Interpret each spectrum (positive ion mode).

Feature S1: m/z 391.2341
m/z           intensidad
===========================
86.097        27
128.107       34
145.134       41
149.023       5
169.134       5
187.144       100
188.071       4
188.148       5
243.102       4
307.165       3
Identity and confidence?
Best ion formula, uncertain: C20H31N4O4+. tR 0.7 min.
Annotated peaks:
  86.097 = C5H12N+
  128.107 = C7H14NO+
  145.134 = C7H17N2O+
  149.023 = C8H5O3+
  169.134 = C9H17N2O+
  187.144 = C9H19N2O2+
  243.102 = C15H15O3+ (loss of C5H16N4O)

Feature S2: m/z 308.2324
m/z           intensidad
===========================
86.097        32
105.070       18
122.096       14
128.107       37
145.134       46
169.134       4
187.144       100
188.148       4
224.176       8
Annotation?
Ranked ion formulas (unconfirmed): C17H30N3O2+ 0.73. If C17H30N3O2+: fragments: 224.176 C12H22N3O+, 187.144 C9H19N2O2+, 169.134 C9H17N2O+, 145.134 C7H17N2O+, 128.107 C7H14NO+, 122.096 C8H12N+, 105.070 C8H9+, 86.097 C5H12N+. tR 0.7 min.

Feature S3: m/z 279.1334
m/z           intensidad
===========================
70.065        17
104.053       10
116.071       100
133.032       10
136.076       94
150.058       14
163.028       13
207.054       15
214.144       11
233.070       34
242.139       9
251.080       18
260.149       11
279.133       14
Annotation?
[M+H]+ of C14H18N2O4; a weak lead is tyrosyl-proline, NC(Cc1ccc(O)cc1)C(=O)N1CCCC1C(=O)O or something close to it. tR 0.6 min.
Annotated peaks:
  70.065 = C4H8N+
  116.071 = C5H10NO2+ (loss of C9H9NO2)
  136.076 = C8H10NO+ (loss of C6H9NO3)
  279.133 = C14H19N2O4+ (precursor)
Candidates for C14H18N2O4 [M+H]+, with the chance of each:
  tyrosyl-proline, NC(Cc1ccc(O)cc1)C(=O)N1CCCC1C(=O)O: 0.52
  not listed: 0.48

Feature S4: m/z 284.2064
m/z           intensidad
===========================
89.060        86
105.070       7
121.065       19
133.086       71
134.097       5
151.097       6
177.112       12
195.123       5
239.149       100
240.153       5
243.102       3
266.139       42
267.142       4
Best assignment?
[M+NH4]+ of C12H26O6; best candidate, uncertain: 3,6,9,12,15-Pentaoxaheptadecan-1-ol, CCOCCOCCOCCOCCOCCO. Class: Organooxygen compounds. tR 0.7 min.
Annotated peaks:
  89.060 = C4H9O2+ (loss of C8H21NO4)
  105.070 = C8H9+ (loss of C4H21NO6)
  121.065 = C8H9O+ (loss of C4H21NO5)
  151.097 = C6H15O4+ (loss of C6H15NO2)
  195.123 = C8H19O5+ (loss of C4H11NO)
  239.149 = C10H23O6+ (loss of C2H7N)
Candidates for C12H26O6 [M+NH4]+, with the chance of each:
  3,6,9,12,15-Pentaoxaheptadecan-1-ol, CCOCCOCCOCCOCCOCCO: 0.53
  not listed: 0.47

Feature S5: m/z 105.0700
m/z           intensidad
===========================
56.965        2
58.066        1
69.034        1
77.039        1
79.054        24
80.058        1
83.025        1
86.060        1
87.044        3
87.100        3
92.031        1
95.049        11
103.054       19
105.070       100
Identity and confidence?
Composition C8H9+; not identified further. tR 0.7 min.

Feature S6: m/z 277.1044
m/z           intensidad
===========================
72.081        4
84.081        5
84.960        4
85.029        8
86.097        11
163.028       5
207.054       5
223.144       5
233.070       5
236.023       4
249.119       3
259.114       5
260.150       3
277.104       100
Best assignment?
By mass alone: 86.097 C5H12N+, 85.029 C4H5O2+, 84.081 C5H10N+, 72.081 C4H10N+. Possible markers: 86.097 (leucine or isoleucine immonium), 84.081 (lysine or pipecolate immonium). tR 0.6 min.

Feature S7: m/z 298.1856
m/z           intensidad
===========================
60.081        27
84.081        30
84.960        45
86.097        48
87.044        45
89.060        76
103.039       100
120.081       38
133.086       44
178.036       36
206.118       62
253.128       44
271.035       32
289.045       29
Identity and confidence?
Best ion formula, uncertain: C12H28NO7+. tR 0.8 min.
Annotated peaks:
  87.044 = C4H7O2+
  89.060 = C4H9O2+
  103.039 = C4H7O3+ (loss of C8H21NO4)
  253.128 = C10H21O7+ (loss of C2H7N)

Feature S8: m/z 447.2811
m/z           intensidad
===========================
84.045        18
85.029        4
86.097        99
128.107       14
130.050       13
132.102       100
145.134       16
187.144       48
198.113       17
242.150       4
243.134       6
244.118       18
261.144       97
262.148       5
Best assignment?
By mass alone: 145.134 C7H17N2O+, 132.102 C6H14NO2+, 130.050 C5H8NO3+, 128.107 C7H14NO+, 86.097 C5H12N+, 84.045 C4H6NO+. Possible markers: 86.097 (leucine or isoleucine immonium), 84.045 (glutamate or glutamine fragment). Ranked ion formulas (unconfirmed): C20H39N4O7+ 0.20. tR 0.6 min.

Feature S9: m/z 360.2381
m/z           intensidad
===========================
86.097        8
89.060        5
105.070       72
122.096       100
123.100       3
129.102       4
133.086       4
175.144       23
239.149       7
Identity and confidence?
Best ion formula, uncertain: C18H34NO6+. tR 0.7 min.
Annotated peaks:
  89.060 = C4H9O2+
  105.070 = C8H9+
  239.149 = C10H23O6+ (loss of C8H11N)

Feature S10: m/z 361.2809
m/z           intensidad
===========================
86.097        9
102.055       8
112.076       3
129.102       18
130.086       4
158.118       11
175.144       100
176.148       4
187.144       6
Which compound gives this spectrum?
Ranked ion formulas (unconfirmed): C17H37N4O4+ 0.74. Top candidate: [M+H]+ of C17H36N4O4. If C17H37N4O4+: main product ions: 187.144 C9H19N2O2+, 175.144 C8H19N2O2+, 158.118 C8H16NO2+, 130.086 C6H12NO2+, 129.102 C6H13N2O+, 102.055 C4H8NO2+, 86.097 C5H12N+. tR 0.6 min.

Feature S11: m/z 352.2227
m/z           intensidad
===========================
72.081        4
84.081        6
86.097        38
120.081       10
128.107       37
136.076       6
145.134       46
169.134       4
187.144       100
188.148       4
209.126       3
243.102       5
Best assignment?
Best ion formula, uncertain: C18H30N3O4+. This spectrum alone may not be enough to confirm it. tR 0.6 min.
Annotated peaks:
  84.081 = C5H10N+
  86.097 = C5H12N+
  120.081 = C8H10N+
  128.107 = C7H14NO+
  136.076 = C8H10NO+
  145.134 = C7H17N2O+
  169.134 = C9H17N2O+ (loss of C9H13NO3)
  187.144 = C9H19N2O2+ (loss of C9H11NO2)
Candidates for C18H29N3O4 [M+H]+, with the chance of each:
  CC(=O)NCCCCNCCCNC(=O)CCc1ccc(O)c(O)c1 (in silico): 0.08
  CC(=O)NCCCNCCCCNC(=O)CCc1ccc(O)c(O)c1 (in silico): 0.03
  not listed: 0.89

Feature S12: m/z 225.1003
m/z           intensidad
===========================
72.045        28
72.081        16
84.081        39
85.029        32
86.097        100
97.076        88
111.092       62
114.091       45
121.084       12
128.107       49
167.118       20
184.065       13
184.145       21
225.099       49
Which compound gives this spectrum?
Mass differences fit C2H8NO4P to 84.081. By mass alone: 128.107 C7H14NO+, 114.091 C6H12NO+, 111.092 C6H11N2+, 97.076 C5H9N2+, 86.097 C5H12N+, 84.081 C5H10N+, 72.081 C4H10N+, 72.045 C3H6NO+. Possible markers: 86.097 (leucine or isoleucine immonium), 84.081 (lysine or pipecolate immonium). tR 0.6 min.

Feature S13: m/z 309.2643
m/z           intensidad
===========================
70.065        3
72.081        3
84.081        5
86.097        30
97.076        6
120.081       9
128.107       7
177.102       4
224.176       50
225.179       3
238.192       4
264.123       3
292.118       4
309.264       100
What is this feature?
By mass alone: 128.107 C7H14NO+, 120.081 C8H10N+, 97.076 C5H9N2+, 86.097 C5H12N+, 84.081 C5H10N+, 72.081 C4H10N+, 70.065 C4H8N+. Possible markers: 120.081 (phenylalanine immonium), 86.097 (leucine or isoleucine immonium). Ranked ion formulas (unconfirmed): C17H33N4O+ 0.19. tR 0.6 min.

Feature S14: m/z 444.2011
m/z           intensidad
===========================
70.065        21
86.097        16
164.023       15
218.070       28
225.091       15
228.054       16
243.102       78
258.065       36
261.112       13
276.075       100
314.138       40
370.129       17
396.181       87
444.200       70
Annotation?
By mass alone: 86.097 C5H12N+, 70.065 C4H8N+. Possible markers: 86.097 (leucine or isoleucine immonium), 70.065 (proline immonium). tR 0.6 min.

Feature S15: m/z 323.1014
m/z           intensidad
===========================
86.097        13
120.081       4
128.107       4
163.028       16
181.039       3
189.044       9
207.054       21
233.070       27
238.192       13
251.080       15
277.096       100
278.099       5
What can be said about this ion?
Likely metal adduct ion. tR 0.6 min.

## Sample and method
Organism: Homo sapiens
Acquired on: Q Exactive
Study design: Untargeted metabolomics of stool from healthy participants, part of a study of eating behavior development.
Clinical group: healthy
Method: C18 RP-UHPLC, Q Exactive, positive mode
Material: stool
Extract: ethanol-water (9:1)
Study: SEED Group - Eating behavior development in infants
